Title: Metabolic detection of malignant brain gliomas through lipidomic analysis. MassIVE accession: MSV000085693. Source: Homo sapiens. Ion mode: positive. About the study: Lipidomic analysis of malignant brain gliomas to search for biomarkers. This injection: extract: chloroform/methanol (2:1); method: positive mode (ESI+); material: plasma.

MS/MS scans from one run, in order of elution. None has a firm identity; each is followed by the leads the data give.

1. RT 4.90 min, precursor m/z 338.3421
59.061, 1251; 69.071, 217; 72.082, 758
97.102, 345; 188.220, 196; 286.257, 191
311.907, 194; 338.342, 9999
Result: Best ion formula, uncertain: C22H44NO+.

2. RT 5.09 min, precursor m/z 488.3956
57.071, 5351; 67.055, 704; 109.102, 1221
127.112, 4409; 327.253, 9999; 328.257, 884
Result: Best ion formula, uncertain: C27H54NO6+.
Peaks: m/z 57.071 C4H9+ | m/z 67.055 C5H7+ | m/z 109.102 C8H13+ | m/z 127.112 C8H15O+

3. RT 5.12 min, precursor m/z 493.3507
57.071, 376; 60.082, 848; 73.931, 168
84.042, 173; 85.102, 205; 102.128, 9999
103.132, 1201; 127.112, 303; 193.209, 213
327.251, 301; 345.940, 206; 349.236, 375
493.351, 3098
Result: The ion is C27H50NaO6+. Much of the strong signal is not assigned to this ion.

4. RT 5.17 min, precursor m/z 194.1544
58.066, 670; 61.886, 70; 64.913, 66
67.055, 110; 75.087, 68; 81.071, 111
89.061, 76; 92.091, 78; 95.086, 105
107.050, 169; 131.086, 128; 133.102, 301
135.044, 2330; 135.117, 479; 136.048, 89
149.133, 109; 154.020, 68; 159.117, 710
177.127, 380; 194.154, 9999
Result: Likely formula C12H19NO ([M+H]+, ion C12H20NO+).

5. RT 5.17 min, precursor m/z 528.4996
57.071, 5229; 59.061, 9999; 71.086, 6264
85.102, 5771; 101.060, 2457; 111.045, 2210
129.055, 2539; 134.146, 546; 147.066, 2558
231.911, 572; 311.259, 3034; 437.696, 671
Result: Likely formula C32H62O4 ([M+NH4]+, ion C32H66NO4+). Class: Fatty Acyls. Estimated probability 0.91.
Peaks: m/z 57.071 C4H9+ | m/z 71.086 C5H11+ | m/z 85.102 C6H13+ | m/z 101.060 C5H9O2+ | m/z 111.045 C6H7O2+ | m/z 129.055 C6H9O3+ | m/z 147.066 C6H11O4+
Candidates for C32H62O4 [M+NH4]+, with the chance of each: bis(11-methyldodecyl) hexanedioate, CC(C)CCCCCCCCCCOC(=O)CCCCC(=O)OCCCCCCCCCCC(C)C 0.16 | ditridecyl hexanedioate, CCCCCCCCCCCCCOC(=O)CCCCC(=O)OCCCCCCCCCCCCC 0.12 | other 0.72

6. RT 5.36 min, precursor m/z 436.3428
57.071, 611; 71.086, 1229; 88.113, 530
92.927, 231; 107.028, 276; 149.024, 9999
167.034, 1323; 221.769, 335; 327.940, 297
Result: Likely formula C26H42O4 ([M+NH4]+, ion C26H46NO4+). Class: Benzene and substituted derivatives. Estimated probability 0.92.
Peaks: m/z 57.071 C4H9+ | m/z 71.086 C5H11+ | m/z 149.024 C8H5O3+ | m/z 167.034 C8H7O4+
Candidates for C26H42O4 [M+NH4]+, with the chance of each: Dinonyl phthalate, CCCCCCCCCOC(=O)c1ccccc1C(=O)OCCCCCCCCC 0.11 | Octyl decyl phthalate, CCCCCCCCCCOC(=O)c1ccccc1C(=O)OCCCCCCCC 0.05 | 1-O-heptyl 2-O-undecyl benzene-1,2-dicarboxylate, CCCCCCCCCCCOC(=O)c1ccccc1C(=O)OCCCCCCC 0.04 | bis(2-ethylheptyl) benzene-1,2-dicarboxylate, CCCCCC(CC)COC(=O)c1ccccc1C(=O)OCC(CC)CCCCC 0.03 | other 0.77

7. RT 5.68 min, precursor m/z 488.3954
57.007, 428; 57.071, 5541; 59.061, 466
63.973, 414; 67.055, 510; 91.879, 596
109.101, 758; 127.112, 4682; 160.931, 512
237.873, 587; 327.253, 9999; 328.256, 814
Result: Best ion formula, uncertain: C27H54NO6+.
Peaks: m/z 57.071 C4H9+ | m/z 67.055 C5H7+ | m/z 109.101 C8H13+ | m/z 127.112 C8H15O+

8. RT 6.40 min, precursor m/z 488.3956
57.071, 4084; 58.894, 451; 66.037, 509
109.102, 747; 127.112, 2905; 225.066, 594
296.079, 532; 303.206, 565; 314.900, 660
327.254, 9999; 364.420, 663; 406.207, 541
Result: Best ion formula, uncertain: C27H54NO6+.
Peaks: m/z 57.071 C4H9+ | m/z 109.102 C8H13+ | m/z 127.112 C8H15O+ | m/z 327.254 C19H35O4+
